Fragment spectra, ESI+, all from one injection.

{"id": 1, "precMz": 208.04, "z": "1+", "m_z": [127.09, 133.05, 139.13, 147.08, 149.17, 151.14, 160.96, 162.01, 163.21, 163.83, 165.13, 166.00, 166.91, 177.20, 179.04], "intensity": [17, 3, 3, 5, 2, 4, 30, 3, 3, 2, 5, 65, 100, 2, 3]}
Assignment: Likely inorganic or metal-containing ion. A better scan would help confirm this. Confidence 0.78. RT 19.0 min.

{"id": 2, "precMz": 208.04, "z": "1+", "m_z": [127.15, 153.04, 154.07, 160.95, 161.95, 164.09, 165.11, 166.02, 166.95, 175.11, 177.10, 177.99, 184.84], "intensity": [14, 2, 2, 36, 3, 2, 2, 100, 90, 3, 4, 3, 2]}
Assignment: Likely inorganic or metal-containing ion. A better scan would help confirm this. Confidence 0.75. RT 19.1 min.

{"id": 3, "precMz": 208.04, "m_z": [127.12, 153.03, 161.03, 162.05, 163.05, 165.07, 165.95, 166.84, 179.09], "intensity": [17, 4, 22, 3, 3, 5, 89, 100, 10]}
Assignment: Likely inorganic or metal-containing ion. A better scan would help confirm this. Confidence 0.78. RT 19.1 min.

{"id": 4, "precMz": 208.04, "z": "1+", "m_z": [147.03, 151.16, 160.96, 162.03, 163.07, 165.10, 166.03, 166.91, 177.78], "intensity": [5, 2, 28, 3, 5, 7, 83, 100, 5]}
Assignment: Likely inorganic or metal-containing ion. A better scan would help confirm this. Confidence 0.78. RT 19.1 min.

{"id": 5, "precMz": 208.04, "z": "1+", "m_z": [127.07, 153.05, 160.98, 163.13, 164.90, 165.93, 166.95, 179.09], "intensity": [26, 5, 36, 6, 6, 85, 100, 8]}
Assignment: Likely inorganic or metal-containing ion. A better scan would help confirm this. Confidence 0.76. RT 19.2 min.

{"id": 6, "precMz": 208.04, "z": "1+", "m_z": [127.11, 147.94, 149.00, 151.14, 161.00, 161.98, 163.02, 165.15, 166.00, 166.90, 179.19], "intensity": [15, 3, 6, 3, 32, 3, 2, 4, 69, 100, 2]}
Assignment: Likely inorganic or metal-containing ion. A better scan would help confirm this. Confidence 0.72. RT 18.9 min.

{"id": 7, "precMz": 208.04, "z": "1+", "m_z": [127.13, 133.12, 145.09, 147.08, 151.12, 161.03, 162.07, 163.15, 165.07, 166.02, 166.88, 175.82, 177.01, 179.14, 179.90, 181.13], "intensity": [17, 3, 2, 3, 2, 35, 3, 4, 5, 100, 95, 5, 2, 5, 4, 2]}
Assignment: Likely inorganic or metal-containing ion. A better scan would help confirm this. Confidence 0.75. RT 19.0 min.

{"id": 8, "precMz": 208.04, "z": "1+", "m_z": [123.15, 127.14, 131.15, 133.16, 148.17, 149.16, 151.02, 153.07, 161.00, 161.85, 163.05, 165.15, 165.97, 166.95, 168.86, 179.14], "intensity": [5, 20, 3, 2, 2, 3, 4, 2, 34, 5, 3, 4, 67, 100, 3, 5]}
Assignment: Likely inorganic or metal-containing ion. A better scan would help confirm this. Confidence 0.63. RT 19.2 min.

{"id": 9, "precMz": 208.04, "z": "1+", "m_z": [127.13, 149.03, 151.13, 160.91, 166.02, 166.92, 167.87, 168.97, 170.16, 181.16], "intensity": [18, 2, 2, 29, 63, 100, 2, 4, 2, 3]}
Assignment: Likely inorganic or metal-containing ion. A better scan would help confirm this. Confidence 0.78. RT 19.1 min.

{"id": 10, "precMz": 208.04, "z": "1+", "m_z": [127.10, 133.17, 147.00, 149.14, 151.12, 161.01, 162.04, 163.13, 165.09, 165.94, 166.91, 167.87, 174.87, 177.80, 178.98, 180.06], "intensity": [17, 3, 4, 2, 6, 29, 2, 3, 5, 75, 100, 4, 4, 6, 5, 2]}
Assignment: Likely inorganic or metal-containing ion. A better scan would help confirm this. Confidence 0.78. RT 19.0 min.

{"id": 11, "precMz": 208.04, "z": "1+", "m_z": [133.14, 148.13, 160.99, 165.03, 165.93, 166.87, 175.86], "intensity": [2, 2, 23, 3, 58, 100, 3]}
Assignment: Likely inorganic or metal-containing ion. A better scan would help confirm this. Confidence 0.78. RT 18.9 min.

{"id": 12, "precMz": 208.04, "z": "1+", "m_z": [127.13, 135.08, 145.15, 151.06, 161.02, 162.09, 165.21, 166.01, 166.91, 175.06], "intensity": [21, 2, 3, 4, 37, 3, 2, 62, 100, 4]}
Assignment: Likely inorganic or metal-containing ion. A better scan would help confirm this. Confidence 0.78. RT 19.0 min.

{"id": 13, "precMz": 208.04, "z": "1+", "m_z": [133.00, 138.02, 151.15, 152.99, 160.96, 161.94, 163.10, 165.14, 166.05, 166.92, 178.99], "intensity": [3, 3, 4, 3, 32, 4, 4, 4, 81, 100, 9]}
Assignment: Likely inorganic or metal-containing ion. A better scan would help confirm this. Confidence 0.78. RT 19.0 min.

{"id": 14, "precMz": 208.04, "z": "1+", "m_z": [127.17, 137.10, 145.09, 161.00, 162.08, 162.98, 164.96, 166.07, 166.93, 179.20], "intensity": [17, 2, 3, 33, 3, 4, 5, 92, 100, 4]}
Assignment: Likely inorganic or metal-containing ion. A better scan would help confirm this. Confidence 0.74. RT 19.1 min.

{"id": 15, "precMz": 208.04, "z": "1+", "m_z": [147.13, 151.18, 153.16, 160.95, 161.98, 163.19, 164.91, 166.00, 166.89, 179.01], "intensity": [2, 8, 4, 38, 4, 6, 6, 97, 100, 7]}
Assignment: Likely inorganic or metal-containing ion. A better scan would help confirm this. Confidence 0.74. RT 19.0 min.

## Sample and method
Species: Thalassiosira pseudonana
Instrument: Thermo Scientific LTQ FT Ultra
Method: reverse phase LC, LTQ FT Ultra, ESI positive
Extract: 90:10 water:acetonitrile
Project: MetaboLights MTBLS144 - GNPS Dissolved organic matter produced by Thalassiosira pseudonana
